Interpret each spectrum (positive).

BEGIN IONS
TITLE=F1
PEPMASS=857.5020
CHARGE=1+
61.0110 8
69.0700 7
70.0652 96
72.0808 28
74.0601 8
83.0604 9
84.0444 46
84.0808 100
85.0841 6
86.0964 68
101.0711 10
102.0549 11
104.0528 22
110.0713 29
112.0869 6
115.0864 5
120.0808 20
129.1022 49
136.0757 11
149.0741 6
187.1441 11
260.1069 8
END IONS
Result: Fragments with one fitting formula: 129.1022 C6H13N2O+, 120.0808 C8H10N+, 110.0713 C5H8N3+, 86.0964 C5H12N+, 84.0808 C5H10N+, 84.0444 C4H6NO+, 72.0808 C4H10N+, 70.0652 C4H8N+. Commonly read as 120.0808 (phenylalanine immonium), 110.0713 (histidine immonium), 86.0964 (leucine or isoleucine immonium), though other structures fit. RT = 367 s

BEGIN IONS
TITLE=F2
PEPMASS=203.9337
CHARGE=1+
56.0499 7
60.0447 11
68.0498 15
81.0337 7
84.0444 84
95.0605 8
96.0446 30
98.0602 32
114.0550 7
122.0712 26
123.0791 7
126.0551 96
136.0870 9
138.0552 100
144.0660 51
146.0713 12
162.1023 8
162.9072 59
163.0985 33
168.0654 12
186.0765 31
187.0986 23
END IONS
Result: No confident match or formula. RT = 338 s

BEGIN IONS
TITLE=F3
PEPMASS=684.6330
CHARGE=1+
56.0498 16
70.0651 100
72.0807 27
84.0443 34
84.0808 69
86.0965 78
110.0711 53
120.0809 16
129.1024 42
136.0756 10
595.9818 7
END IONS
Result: Fragments with one fitting formula: 129.1024 C6H13N2O+, 120.0809 C8H10N+, 110.0711 C5H8N3+, 86.0965 C5H12N+, 84.0808 C5H10N+, 84.0443 C4H6NO+, 72.0807 C4H10N+, 70.0651 C4H8N+. Commonly read as 120.0809 (phenylalanine immonium), 110.0711 (histidine immonium), 86.0965 (leucine or isoleucine immonium), though other structures fit. RT = 369 s

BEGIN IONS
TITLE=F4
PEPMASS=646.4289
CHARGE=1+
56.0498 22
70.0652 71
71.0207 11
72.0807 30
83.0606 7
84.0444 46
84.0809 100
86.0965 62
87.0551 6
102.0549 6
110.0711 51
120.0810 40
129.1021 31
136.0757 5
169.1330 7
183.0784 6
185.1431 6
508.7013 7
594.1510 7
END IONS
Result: Fragments with one fitting formula: 129.1021 C6H13N2O+, 120.0810 C8H10N+, 110.0711 C5H8N3+, 86.0965 C5H12N+, 84.0809 C5H10N+, 84.0444 C4H6NO+, 72.0807 C4H10N+, 70.0652 C4H8N+. Commonly read as 120.0810 (phenylalanine immonium), 110.0711 (histidine immonium), 86.0965 (leucine or isoleucine immonium), though other structures fit. RT = 158 s

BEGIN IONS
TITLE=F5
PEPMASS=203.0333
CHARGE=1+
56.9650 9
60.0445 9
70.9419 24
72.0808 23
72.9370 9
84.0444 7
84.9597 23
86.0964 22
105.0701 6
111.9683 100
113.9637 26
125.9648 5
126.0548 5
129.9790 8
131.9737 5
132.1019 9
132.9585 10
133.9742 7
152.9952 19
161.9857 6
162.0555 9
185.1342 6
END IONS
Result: Fragments with one fitting formula: 126.0548 C6H8NO2+, 84.0444 C4H6NO+, 60.0445 C2H6NO+. RT = 360 s

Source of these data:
Acquired on: Q Exactive
Study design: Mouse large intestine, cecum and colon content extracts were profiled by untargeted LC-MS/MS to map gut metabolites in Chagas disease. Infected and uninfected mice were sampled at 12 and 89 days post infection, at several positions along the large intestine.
Run type: blank
Method: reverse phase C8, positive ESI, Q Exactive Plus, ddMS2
Project: Mice GIMap Large-Intestine Positive
